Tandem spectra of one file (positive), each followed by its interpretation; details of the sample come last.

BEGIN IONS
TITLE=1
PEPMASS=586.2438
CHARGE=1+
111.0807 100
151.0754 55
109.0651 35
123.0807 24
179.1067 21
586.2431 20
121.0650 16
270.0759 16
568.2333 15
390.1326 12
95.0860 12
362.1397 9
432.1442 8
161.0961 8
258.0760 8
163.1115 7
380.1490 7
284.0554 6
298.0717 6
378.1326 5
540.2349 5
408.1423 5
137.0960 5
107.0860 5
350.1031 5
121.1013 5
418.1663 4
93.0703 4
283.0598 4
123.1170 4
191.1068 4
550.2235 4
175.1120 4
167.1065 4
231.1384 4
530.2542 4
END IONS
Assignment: Formula candidates: C26H40N3O10S+ (97% of fragment height). Precursor loses H2O to 568.2333. By mass alone: 151.0754 C9H11O2+, 123.0807 C8H11O+, 121.0650 C8H9O+, 111.0807 C7H11O+, 109.0651 C7H9O+. Retention time: 10.0 min.

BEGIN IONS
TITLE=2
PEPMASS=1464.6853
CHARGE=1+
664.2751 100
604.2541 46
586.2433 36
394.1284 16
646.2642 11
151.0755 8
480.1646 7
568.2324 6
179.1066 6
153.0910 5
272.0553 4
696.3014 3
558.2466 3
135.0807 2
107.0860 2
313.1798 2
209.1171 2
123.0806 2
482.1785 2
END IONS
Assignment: By mass alone: 153.0910 C9H13O2+, 151.0755 C9H11O2+. Retention time: 10.0 min.

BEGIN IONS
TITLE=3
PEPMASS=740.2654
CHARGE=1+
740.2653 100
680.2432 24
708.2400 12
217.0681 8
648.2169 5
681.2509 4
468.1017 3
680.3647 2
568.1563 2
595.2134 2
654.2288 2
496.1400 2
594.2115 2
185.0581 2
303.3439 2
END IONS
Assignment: Formula candidates: C32H48NNaO15P+ (90% of fragment height). Precursor loses CH4O to 708.2400, C2H4O2 to 680.2432. Retention time: 10.0 min.

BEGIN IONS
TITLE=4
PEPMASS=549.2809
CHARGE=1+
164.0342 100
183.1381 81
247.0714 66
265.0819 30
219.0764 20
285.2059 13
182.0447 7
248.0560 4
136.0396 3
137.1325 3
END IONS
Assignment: [M+H]+ of C28H40N2O9; a weak lead is Antimycin A, CCCCCCC1C(=O)OC(C)C(NC(=O)c2cccc(NC=O)c2O)C(=O)OC(C)C1OC(=O)CC(C)C or something close to it. Likely class: Benzene and substituted derivatives. Retention time: 10.0 min.

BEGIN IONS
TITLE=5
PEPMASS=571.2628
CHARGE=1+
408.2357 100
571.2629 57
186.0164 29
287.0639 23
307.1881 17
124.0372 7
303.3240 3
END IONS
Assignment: [M+Na]+ of C28H40N2O9; best candidate, uncertain: Antimycin A, CCCCCCC1C(=O)OC(C)C(NC(=O)c2cccc(NC=O)c2O)C(=O)OC(C)C1OC(=O)CC(C)C. Retention time: 10.0 min.
Chance of each structure for C28H40N2O9 [M+Na]+: Antimycin A, CCCCCCC1C(=O)OC(C)C(NC(=O)c2cccc(NC=O)c2O)C(=O)OC(C)C1OC(=O)CC(C)C (63%); Antimycin A1a, CCCCCCC1C(=O)OC(C)C(NC(=O)c2cccc(NC=O)c2O)C(=O)OC(C)C1OC(=O)C(C)CC (14%); CCCCCCC1C(=O)OC(C)C(NC(=O)c2cccc(NC=O)c2O)C(=O)OC(C)C1C(C)(CC)C(=O)O (3%); other (20%)

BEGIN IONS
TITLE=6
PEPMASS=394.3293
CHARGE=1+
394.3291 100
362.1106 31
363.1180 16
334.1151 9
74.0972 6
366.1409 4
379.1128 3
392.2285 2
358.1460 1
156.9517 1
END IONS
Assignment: Ion formula C22H45NNaO3+; adduct and structure open. This ion alone may not settle the call. Retention time: 10.1 min.

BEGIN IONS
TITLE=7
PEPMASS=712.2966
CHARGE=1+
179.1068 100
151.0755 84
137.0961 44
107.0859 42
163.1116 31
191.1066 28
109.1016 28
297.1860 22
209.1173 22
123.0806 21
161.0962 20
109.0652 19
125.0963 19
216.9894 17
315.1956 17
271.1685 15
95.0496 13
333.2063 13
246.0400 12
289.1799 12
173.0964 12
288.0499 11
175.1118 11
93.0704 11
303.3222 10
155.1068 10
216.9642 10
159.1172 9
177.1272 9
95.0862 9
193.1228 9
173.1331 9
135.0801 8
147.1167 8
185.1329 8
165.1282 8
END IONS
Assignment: Best ion formula, uncertain: C37H46NO13+. Retention time: 10.1 min.
Chance of each structure for C37H45NO13 [M+H]+: 3-hydroxyrifamycin S, COC1C=COC2(C)Oc3c(C)c(O)c4c(c3C2=O)C(=O)C(=O)C(=C4O)NC(=O)C(C)=CC=CC(C)C(O)C(C)C(O)C(C)C(OC(C)=O)C1C (10%); other (90%)

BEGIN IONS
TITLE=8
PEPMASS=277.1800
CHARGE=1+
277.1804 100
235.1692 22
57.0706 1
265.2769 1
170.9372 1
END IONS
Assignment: C17H25O3+; most likely C17H24O3 as [M+H]+. No structure assigned. Retention time: 10.1 min.
Chance of each structure for C17H24O3 [M+H]+: (2,6-ditert-butyl-4-formylphenyl) acetate, CC(=O)Oc1c(C(C)(C)C)cc(C=O)cc1C(C)(C)C (14%); other (86%)

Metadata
Acquired on: Q Exactive HF
Preparation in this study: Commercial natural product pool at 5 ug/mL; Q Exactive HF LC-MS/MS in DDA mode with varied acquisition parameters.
Dose: 5 ug/mL
Material: commercial natural products pool
Method: DDA, NCE 20
Title: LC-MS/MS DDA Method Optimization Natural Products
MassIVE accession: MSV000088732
